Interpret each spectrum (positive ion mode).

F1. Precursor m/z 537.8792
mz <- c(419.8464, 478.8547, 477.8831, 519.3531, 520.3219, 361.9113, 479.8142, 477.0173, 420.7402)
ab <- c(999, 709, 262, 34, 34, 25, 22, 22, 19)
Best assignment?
Likely inorganic or metal-containing ion. This scan alone may not settle the call. Retention time: 7.9 min.

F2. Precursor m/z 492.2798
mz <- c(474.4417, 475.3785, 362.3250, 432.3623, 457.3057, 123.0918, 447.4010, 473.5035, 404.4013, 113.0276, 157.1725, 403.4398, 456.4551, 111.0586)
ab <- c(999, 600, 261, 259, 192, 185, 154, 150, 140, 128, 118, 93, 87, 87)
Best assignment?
The ion is C23H42NO10+. This scan alone may not settle the call. Retention time: 7.9 min.

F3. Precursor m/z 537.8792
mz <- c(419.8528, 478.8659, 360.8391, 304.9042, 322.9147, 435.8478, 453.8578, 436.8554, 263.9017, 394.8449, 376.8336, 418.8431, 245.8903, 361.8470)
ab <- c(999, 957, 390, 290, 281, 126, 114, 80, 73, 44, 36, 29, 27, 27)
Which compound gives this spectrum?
Likely inorganic or metal-containing ion. Retention time: 7.9 min.

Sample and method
Acquired on: LTQ Velos ETD
Study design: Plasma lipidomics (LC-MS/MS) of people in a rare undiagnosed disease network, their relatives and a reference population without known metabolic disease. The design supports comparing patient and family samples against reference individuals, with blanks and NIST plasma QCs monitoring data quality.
Run type: blank
Method: LC-MS/MS lipidomics positive mode
Study: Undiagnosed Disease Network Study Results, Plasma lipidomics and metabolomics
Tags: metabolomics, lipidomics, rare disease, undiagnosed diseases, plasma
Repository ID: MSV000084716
